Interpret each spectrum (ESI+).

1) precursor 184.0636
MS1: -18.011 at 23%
strong (>30%): 184.0639 [C5H14NO4S+ precursor] 104.1074 [C5H14NO+ (loss of SO3)]
medium (5-30%): 128.1072
weak (<5%): 166.0502 156.0768 139.0981 105.1107 86.0970 60.0815 56.0502
What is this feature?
Ion formula probably C5H14NO4S+. Another ion of the same compound would help confirm this. tR 347 s. CE 35.

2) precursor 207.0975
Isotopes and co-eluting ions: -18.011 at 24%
strong (>30%): 189.0871 [C7H13N2O4+ (loss of H2O)] 120.0658 [C4H10NO3+ (loss of C3H5NO2)] 74.0607 [C3H8NO+] 60.0452 [C2H6NO+]
medium (5-30%): 207.0975 [C7H15N2O5+ precursor] 130.0501 [C5H8NO3+ (loss of C2H7NO2)] 106.0866 [C4H12NO2+] 106.0502 [C3H8NO3+] 102.0555 [C4H8NO2+] 56.0503 [C3H6N+]
Identity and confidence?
[M+H]+ of C7H14N2O5; probably Serinylthreonine, CC(O)C(NC(=O)C(N)CO)C(=O)O or a near isomer. Class: Carboxylic acids and derivatives. tR 352 s. CE 35.
Structure candidates for C7H14N2O5 [M+H]+, most likely first: Serinylthreonine, CC(O)C(NC(=O)C(N)CO)C(=O)O 0.70; not listed 0.30

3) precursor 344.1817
strong (>30%): 229.1183 [C10H17N2O4+] 227.1024 [C10H15N2O4+] 201.1235 [C9H17N2O3+] 199.1077 [C9H15N2O3+] 116.0709 [C5H10NO2+] 72.0815 [C4H10N+] 70.0658 [C4H8N+]
medium (5-30%): 183.1131 [C9H15N2O2+] 127.0868 [C6H11N2O+] 118.0866 [C5H12NO2+]
Identity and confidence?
Ion C15H26N3O6+, likely [M+H]+ of C15H25N3O6; structure open. Class: Carboxylic acids and derivatives. tR 345 s. CE 35.

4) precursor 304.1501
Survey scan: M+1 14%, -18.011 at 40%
strong (>30%): 258.0219 201.1234 [C9H17N2O3+] 187.0714 [C7H11N2O4+] 159.0765 [C6H11N2O3+] 132.1020 [C6H14NO2+] 118.0865 [C5H12NO2+] 86.0970 [C5H12N+] 72.0815 [C4H10N+] 70.0658 [C4H8N+]
medium (5-30%): 113.0600 [C6H9O2+]
Identity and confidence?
Ion C12H22N3O6+, likely [M+H]+ of C12H21N3O6; structure open. tR 331 s. CE 35.

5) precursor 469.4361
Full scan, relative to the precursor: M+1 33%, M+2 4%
strong (>30%): 132.1020 [C6H14NO2+] 86.0970 [C5H12N+]
weak (<5%): 229.1546 133.1052 129.1024 87.1003 70.0658
What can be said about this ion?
Ion formula probably C28H57N2O3+. tR 336 s. CE 35.

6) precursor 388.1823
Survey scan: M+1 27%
strong (>30%): 244.1290 [C10H18N3O4+] 175.1190 [C6H15N4O2+] 155.0816 [C7H11N2O2+] 147.0766 [C5H11N2O3+] 127.0869 [C6H11N2O+] 86.0970 [C5H12N+] 70.0658 [C4H8N+]
medium (5-30%): 185.1647 [C10H21N2O+] 115.0868 [C5H11N2O+] 72.0815 [C4H10N+]
Best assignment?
Ion C15H26N5O7+, likely [M+H]+ of C15H25N5O7; structure open. Class: Polypeptides. A better scan would help confirm this. tR 337 s. CE 35.

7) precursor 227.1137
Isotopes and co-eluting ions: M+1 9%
strong (>30%): 156.0769 [C6H10N3O2+ (loss of C3H5NO)] 110.0716 [C5H8N3+]
medium (5-30%): 227.1138 [C9H15N4O3+ precursor] 209.1033 [C9H13N4O2+ (loss of H2O)] 192.0767 [C9H10N3O2+ (loss of H2O + NH3)] 181.1084 [C8H13N4O+ (loss of CH2O2)] 166.0613 [C7H8N3O2+ (loss of C2H7NO)] 136.0870 [C7H10N3+ (loss of C2H5NO3)] 70.0658 [C4H8N+]
weak (<5%): 157.0803
Identity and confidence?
[M+H]+ of C9H14N4O3; a weak lead is Alanylhistidine, CC(N)C(=O)NC(Cc1cnc[nH]1)C(=O)O or something close to it. tR 351 s. CE 35.
Structure candidates for C9H14N4O3 [M+H]+, most likely first: Alanylhistidine, CC(N)C(=O)NC(Cc1cnc[nH]1)C(=O)O 0.66; 2,5-diamino-3-(1H-imidazol-5-yl)-4-oxohexanoic acid, CC(N)C(=O)C(c1cnc[nH]1)C(N)C(=O)O 0.06; not listed 0.28

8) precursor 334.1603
strong (>30%): 203.0662 [C7H11N2O5+] 201.1234 [C9H17N2O3+] 175.0713 [C6H11N2O4+] 173.1285 [C8H17N2O2+] 157.0609 [C6H9N2O3+] 86.0970 [C5H12N+]
medium (5-30%): 132.1025 [C6H14NO2+] 115.0508 [C4H7N2O2+] 87.0562 [C3H7N2O+] 60.0452 [C2H6NO+]
Best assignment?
[M+H]+ of C13H23N3O7; a weak lead is Ser-Asp-Ile, CCC(C)C(NC(=O)C(CC(=O)O)NC(=O)C(N)CO)C(=O)O or something close to it. tR 340 s. CE 35.

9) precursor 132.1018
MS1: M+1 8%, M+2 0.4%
strong (>30%): 86.0970 [C5H12N+ (loss of CH2O2)]
weak (<5%): 132.1021 [C6H14NO2+ precursor] 87.1004 69.0706 [C5H9+ (loss of CH5NO2)]
Annotation?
[M+H]+ of C6H13NO2; a weak lead is Leucine, CC(C)CC(N)C(=O)O or something close to it. Class: Carboxylic acids and derivatives. tR 349 s. CE 35.
Structure candidates for C6H13NO2 [M+H]+, most likely first: Leucine, CC(C)CC(N)C(=O)O 0.56; Isoleucine, CCC(C)C(N)C(=O)O 0.08; not listed 0.36

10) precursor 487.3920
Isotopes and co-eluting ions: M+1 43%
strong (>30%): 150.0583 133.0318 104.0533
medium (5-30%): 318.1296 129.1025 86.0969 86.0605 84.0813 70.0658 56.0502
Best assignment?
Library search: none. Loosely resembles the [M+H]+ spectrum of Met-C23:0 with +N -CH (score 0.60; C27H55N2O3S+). Candidate ion formulas, none certain: C27H55N2O3S+ 0.26. Low-mass fragments fit 129.1025 C6H13N2O+, 86.0969 C5H12N+, 86.0605 C4H8NO+, 84.0813 C5H10N+, 70.0658 C4H8N+. tR 351 s. CE 35.

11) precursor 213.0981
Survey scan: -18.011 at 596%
strong (>30%): 110.0716 [C5H8N3+] 70.0658 [C4H8N+]
medium (5-30%): 213.0977 [C8H13N4O3+ precursor] 195.0874 [C8H11N4O2+ (loss of H2O)] 184.1082 140.0706 [C7H10NO2+ (loss of CH3N3O)] 116.0709 [C5H10NO2+ (loss of C3H3N3O)] 84.0450 [C4H6NO+] 74.0607 [C3H8NO+]
weak (<5%): 169.0609 [C7H9N2O3+ (loss of CH4N2)]
Best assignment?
The ion is C8H13N4O3+. Class: Carboxylic acids and derivatives. A better scan would help confirm this. tR 332 s. CE 35.

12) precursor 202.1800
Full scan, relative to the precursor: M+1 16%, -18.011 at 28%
strong (>30%): 202.1802 [C11H24NO2+ precursor] 70.0658 [C4H8N+]
medium (5-30%): 102.0918 [C5H12NO+]
weak (<5%): 132.0658 132.0116 123.1169 116.0710 88.0763 86.0969 62.0608
Which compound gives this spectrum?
Tentatively 4-Hydroxy-1-(2-hydroxyethyl)-2,2,6,6-tetramethylpiperidine, CC1(C)CC(O)CC(C)(C)N1CCO (C11H23NO2, [M+H]+). tR 350 s. CE 35.
Structure candidates for C11H23NO2 [M+H]+, most likely first: 4-Hydroxy-1-(2-hydroxyethyl)-2,2,6,6-tetramethylpiperidine, CC1(C)CC(O)CC(C)(C)N1CCO 0.50; 1-hydroxy-2,2,6-trimethyl-6-propylpiperidin-4-ol, CCCC1(C)CC(O)CC(C)(C)N1O 0.08; 1-(2-hydroxyethyl)-2,2,5,5-tetramethylpiperidin-4-ol, CC1(C)CN(CCO)C(C)(C)CC1O 0.08; 1-(2-hydroxyethyl)-2,2,5,6-tetramethylpiperidin-4-ol, CC1C(O)CC(C)(C)N(CCO)C1C 0.05; 1-(1-hydroxyethyl)-2,2,6,6-tetramethylpiperidin-4-ol, CC(O)N1C(C)(C)CC(O)CC1(C)C 0.04; not listed 0.25

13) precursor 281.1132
strong (>30%): 166.0864 [C9H12NO2+] 120.0810 [C8H10N+]
medium (5-30%): 262.1283 244.1182 235.1080 [C12H15N2O3+ (loss of CH2O2)] 216.1232 200.0707 [C12H10NO2+ (loss of CH7NO3)] 149.0236 [C8H5O3+] 130.0863 [C6H12NO2+] 88.0400 [C3H6NO2+]
What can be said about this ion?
[M+H]+ of C13H16N2O5; probably Asp-Phe, NC(CC(=O)O)C(=O)NC(Cc1ccccc1)C(=O)O or a near isomer. tR 349 s. CE 35.
Structure candidates for C13H16N2O5 [M+H]+, most likely first: Asp-Phe, NC(CC(=O)O)C(=O)NC(Cc1ccccc1)C(=O)O 0.13; not listed 0.87

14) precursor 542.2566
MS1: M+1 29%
strong (>30%): 244.1292 [C10H18N3O4+] 155.0816 [C7H11N2O2+] 127.0868 [C6H11N2O+] 70.0658 [C4H8N+]
medium (5-30%): 542.2573 [C22H36N7O9+ precursor] 301.1505 224.1031 [C10H14N3O3+] 147.0765 [C5H11N2O3+] 110.0716 [C5H8N3+] 86.0971 [C5H12N+]
What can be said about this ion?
Ion C22H36N7O9+, likely [M+H]+ of C22H35N7O9; structure open. Class: Polypeptides. A better scan would help confirm this. tR 339 s. CE 35.

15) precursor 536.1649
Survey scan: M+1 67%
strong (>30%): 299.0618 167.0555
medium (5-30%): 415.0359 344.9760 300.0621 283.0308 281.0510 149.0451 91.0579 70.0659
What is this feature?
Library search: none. No confident formula. Low-mass fragments fit 149.0451 C5H9O5+. tR 344 s. CE 35.

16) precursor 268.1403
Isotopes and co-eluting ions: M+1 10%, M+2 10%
strong (>30%): 137.0458 [C5H5N4O+]
medium (5-30%): 132.1021 [C6H14NO2+] 86.0970 [C5H12N+]
weak (<5%): 268.1402 [C11H18N5O3+ precursor] 221.1031 176.0818 155.0815 138.0493 136.0619 110.0716 [C5H8N3+]
What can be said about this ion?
Ion C11H18N5O3+, likely [M+H]+ of C11H17N5O3; structure open. Class: Carboxylic acids and derivatives. A better scan would help confirm this. tR 337 s. CE 35.

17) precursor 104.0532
strong (>30%): 86.0606 61.0114 [C2H5S+ (loss of C2H5N)] 56.0503 [C3H6N+ (loss of CH4S)]
medium (5-30%): 87.0446 74.0608 69.0343 68.0503 [C4H6N+ (loss of H4S)] 58.0659 [C3H8N+ (loss of CH2S)] 58.0296
weak (<5%): 64.8982
Which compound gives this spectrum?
Ion C4H10NS+, likely [M+H]+ of C4H9NS; structure open. The spectrum may be mixed. tR 346 s. CE 35.

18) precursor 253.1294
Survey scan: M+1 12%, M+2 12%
strong (>30%): 235.1190 [C11H15N4O2+ (loss of H2O)] 156.0769 [C6H10N3O2+ (loss of C5H7NO)] 110.0716 [C5H8N3+] 70.0658 [C4H8N+]
medium (5-30%): 253.1299 [C11H17N4O3+ precursor] 236.1030 [C11H14N3O3+ (loss of NH3)] 166.0611 [C7H8N3O2+ (loss of C4H9NO)]
weak (<5%): 210.0582 157.0802 146.0714 [C8H8N3+]
Annotation?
[M+H]+ of C11H16N4O3; probably Pro-His, O=C(O)C(Cc1cnc[nH]1)NC(=O)C1CCCN1 or a near isomer. Class: Carboxylic acids and derivatives. tR 351 s. CE 35.
Structure candidates for C11H16N4O3 [M+H]+, most likely first: Pro-His, O=C(O)C(Cc1cnc[nH]1)NC(=O)C1CCCN1 0.75; not listed 0.25

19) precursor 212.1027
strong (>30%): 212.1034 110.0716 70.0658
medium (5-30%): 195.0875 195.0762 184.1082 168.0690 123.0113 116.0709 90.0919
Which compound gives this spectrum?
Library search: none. Candidate ion formulas, none certain: C9H14N3O3+ 0.96. Top candidate: [M+H]+ of C9H13N3O3. Assuming C9H14N3O3+: assigned ions: 195.0762 C9H11N2O3+, 184.1082 C8H14N3O2+, 116.0709 C5H10NO2+, 110.0716 C5H8N3+, 70.0658 C4H8N+. The spectrum may be mixed. tR 333 s. CE 35.

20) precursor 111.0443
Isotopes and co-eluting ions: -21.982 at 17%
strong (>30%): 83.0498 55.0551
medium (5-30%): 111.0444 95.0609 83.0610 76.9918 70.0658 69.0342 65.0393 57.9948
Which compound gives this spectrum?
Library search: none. No confident formula. Neutral losses: CO to 83.0498, C2H2O to 69.0342, CH2O2 to 65.0393. Low-mass fragments fit 83.0498 C5H7O+, 69.0342 C4H5O+. tR 345 s. CE 35.

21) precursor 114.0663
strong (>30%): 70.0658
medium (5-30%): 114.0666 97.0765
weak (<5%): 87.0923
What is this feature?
Ion C4H8N3O+, likely [M+H]+ of C4H7N3O; structure open. tR 344 s. CE 35.

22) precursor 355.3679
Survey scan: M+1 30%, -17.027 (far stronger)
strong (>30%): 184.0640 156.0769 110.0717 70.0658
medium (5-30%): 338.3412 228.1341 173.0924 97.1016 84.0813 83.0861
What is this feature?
Ion formula probably C22H47N2O+. A better scan would help confirm this. tR 351 s. CE 35.

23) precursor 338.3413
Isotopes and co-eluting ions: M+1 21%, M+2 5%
strong (>30%): 338.3416 [C22H44NO+ precursor] 321.3150 [C22H41O+ (loss of NH3)] 303.3045 [C22H39+ (loss of H2O + NH3)] 135.1169 [C10H15+] 97.1016 [C7H13+] 95.0860 [C7H11+] 83.0861 [C6H11+] 81.0705 [C6H9+] 69.0706 [C5H9+] 57.0707 [C4H9+]
Which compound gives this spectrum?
Ion C22H44NO+, likely [M+H]+ of C22H43NO; structure open. Class: Fatty Acyls. tR 341 s. CE 35.

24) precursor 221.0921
strong (>30%): 175.0867 [C10H11N2O+ (loss of CH2O2)] 158.0601 [C10H8NO+ (loss of CH5NO2)]
medium (5-30%): 221.0921 [C11H13N2O3+ precursor] 157.0762 [C10H9N2+ (loss of CH2O2 + H2O)] 132.0444 [C8H6NO+ (loss of C3H7NO2)] 130.0653 [C9H8N+ (loss of C2H5NO3)]
weak (<5%): 204.0661 176.0902 176.0822 140.0821
Which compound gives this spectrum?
Tentatively Oxindolylalanine, NC(CC1C(=O)Nc2ccccc21)C(=O)O (C11H12N2O3, [M+H]+). tR 334 s. CE 35.
Structure candidates for C11H12N2O3 [M+H]+, most likely first: Oxindolylalanine, NC(CC1C(=O)Nc2ccccc21)C(=O)O 0.64; O=C(O)C1CC2c3ccccc3NOC2N1 0.04; 2-(3-amino-2-oxo-3,4-dihydro-1H-quinolin-4-yl)acetic acid, NC1C(=O)Nc2ccccc2C1CC(=O)O 0.04; O=C(O)C1CC2(O)c3ccccc3NC2N1 0.03; not listed 0.25

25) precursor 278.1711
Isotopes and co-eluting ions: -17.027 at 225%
strong (>30%): 149.0235 [C8H5O3+] 147.0766 [C5H11N2O3+] 90.0555 [C3H8NO2+] 86.0970 [C5H12N+] 70.0659 [C4H8N+]
medium (5-30%): 194.1008 193.0970 [C10H13N2O2+ (loss of CH11NO3)] 132.1021 [C6H14NO2+] 86.0606 [C4H8NO+] 84.0814 [C5H10N+]
What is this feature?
[M+NH4]+ of C11H20N2O5; a weak lead is Leu-Glu, CC(C)CC(N)C(=O)NC(CCC(=O)O)C(=O)O or something close to it. Another ion of the same compound would help confirm this. tR 349 s. CE 35.

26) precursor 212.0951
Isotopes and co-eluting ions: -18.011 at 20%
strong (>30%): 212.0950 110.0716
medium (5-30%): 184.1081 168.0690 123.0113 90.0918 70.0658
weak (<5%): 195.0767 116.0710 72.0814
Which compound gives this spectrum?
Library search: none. No confident formula. Low-mass fragments fit 110.0716 C5H8N3+, 90.0918 C4H12NO+, 72.0814 C4H10N+, 70.0658 C4H8N+. tR 332 s. CE 35.

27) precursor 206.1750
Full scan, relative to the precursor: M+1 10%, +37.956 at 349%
strong (>30%): 106.0866 [C4H12NO2+]
medium (5-30%): 206.1752 [C10H24NO3+ precursor] 189.0870 120.0659 [C4H10NO3+ (loss of C6H14)] 88.0763 [C4H10NO+] 74.0607 [C3H8NO+] 60.0452 [C2H6NO+]
weak (<5%): 130.0498 106.0502 70.0658
Best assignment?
Ion C10H24NO3+, likely [M+H]+ of C10H23NO3; structure open. tR 333 s. CE 35.
Structure candidates for C10H23NO3 [M+H]+, most likely first: 1-[bis(2-hydroxyethyl)amino]hexan-1-ol, CCCCCC(O)N(CCO)CCO 0.18; 2-[bis(2-hydroxyethyl)amino]-2-ethylbutan-1-ol, CCC(CC)(CO)N(CCO)CCO 0.17; not listed 0.65

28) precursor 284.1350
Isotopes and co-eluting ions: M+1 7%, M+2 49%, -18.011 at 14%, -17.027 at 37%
strong (>30%): 213.0983 [C8H13N4O3+ (loss of C3H5NO)] 156.0769 [C6H10N3O2+] 110.0716 [C5H8N3+]
medium (5-30%): 284.1356 [C11H18N5O4+ precursor] 249.0984 [C11H13N4O3+ (loss of H2O + NH3)] 209.1033 [C9H13N4O2+ (loss of C2H5NO2)] 195.0877 [C8H11N4O2+ (loss of C3H7NO2)] 192.0769 [C9H10N3O2+ (loss of C2H8N2O2)] 181.1085 [C8H13N4O+] 166.0611 [C7H8N3O2+]
Best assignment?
[M+H]+ of C11H17N5O4; a weak lead is CC(N)C(=O)NC(Cc1cnc[nH]1)C(=O)NCC(=O)O or something close to it. Class: Polypeptides. tR 347 s. CE 35.
Structure candidates for C11H17N5O4 [M+H]+, most likely first: CC(N)C(=O)NC(Cc1cnc[nH]1)C(=O)NCC(=O)O 0.62; not listed 0.38

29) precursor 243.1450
strong (>30%): 155.0815 [C7H11N2O2+ (loss of C3H8N2O)] 147.0764 [C5H11N2O3+ (loss of C5H8N2)] 127.0868 [C6H11N2O+] 110.0716 [C5H8N3+] 70.0658 [C4H8N+]
medium (5-30%): 227.1024 225.0982 156.0769 [C6H10N3O2+ (loss of C4H9NO)] 130.0500 [C5H8NO3+] 115.0869 [C5H11N2O+]
Which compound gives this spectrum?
Ion C10H19N4O3+, likely [M+H]+ of C10H18N4O3; structure open. The spectrum may be mixed. tR 343 s. CE 35.

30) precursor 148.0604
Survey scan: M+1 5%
strong (>30%): 102.0553 [C4H8NO2+ (loss of CH2O2)] 84.0450 [C4H6NO+ (loss of CH2O2 + H2O)]
medium (5-30%): 148.0606 [C5H10NO4+ precursor] 130.0501 [C5H8NO3+ (loss of H2O)] 90.0555 [C3H8NO2+ (loss of C2H2O2)]
Best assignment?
Likely glutamic acid, NC(CCC(=O)O)C(=O)O (C5H9NO4, [M+H]+). Class: Carboxylic acids and derivatives. tR 341 s. CE 35.
Structure candidates for C5H9NO4 [M+H]+, most likely first: glutamic acid, NC(CCC(=O)O)C(=O)O 0.75; not listed 0.25

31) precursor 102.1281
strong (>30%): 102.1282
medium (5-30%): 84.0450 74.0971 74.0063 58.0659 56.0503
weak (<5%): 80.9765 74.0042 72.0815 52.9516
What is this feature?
Ion C6H16N+, likely [M+H]+ of C6H15N; structure open. tR 342 s. CE 35.

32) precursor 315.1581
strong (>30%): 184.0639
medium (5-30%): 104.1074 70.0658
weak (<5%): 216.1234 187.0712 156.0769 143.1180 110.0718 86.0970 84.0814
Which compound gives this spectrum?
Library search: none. No confident formula. Low-mass fragments fit 104.1074 C5H14NO+, 70.0658 C4H8N+. tR 348 s. CE 35.

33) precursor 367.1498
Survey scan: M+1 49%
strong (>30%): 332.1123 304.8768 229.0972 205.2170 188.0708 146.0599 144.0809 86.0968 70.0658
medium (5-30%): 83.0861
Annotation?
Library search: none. No confident formula. Low-mass fragments fit 146.0599 C9H8NO+, 144.0809 C10H10N+, 86.0968 C5H12N+, 83.0861 C6H11+, 70.0658 C4H8N+. tR 347 s. CE 35.

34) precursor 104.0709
strong (>30%): 87.0446 [C4H7O2+ (loss of NH3)] 86.0606 [C4H8NO+ (loss of H2O)] 61.0114 56.0503 [C3H6N+ (loss of CH4O2)]
medium (5-30%): 104.0711 [C4H10NO2+ precursor] 68.0502 [C4H6N+ (loss of 2 H2O)] 62.8964 58.0659 [C3H8N+ (loss of CH2O2)] 55.9805
Identity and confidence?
Ion C4H10NO2+, likely [M+H]+ of C4H9NO2; structure open. tR 340 s. CE 35.
Structure candidates for C4H9NO2 [M+H]+, most likely first: 3-aminoisobutanoic acid, CC(CN)C(=O)O 0.47; not listed 0.53

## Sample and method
Organism: Bacteroides thetaiotaomicron
MS platform: Thermo Q-Exactive HF
Study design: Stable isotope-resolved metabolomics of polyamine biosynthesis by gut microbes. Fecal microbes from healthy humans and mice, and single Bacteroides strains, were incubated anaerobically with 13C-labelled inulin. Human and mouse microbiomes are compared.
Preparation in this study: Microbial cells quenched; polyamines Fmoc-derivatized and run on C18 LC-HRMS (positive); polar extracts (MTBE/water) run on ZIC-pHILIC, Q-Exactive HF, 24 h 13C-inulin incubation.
Sample metadata: treatment: 13C-labelled inulin tracer; strain: ATCC 29148; material: microbial cells; time: 24 h; method: HILIC-HRMS
Project: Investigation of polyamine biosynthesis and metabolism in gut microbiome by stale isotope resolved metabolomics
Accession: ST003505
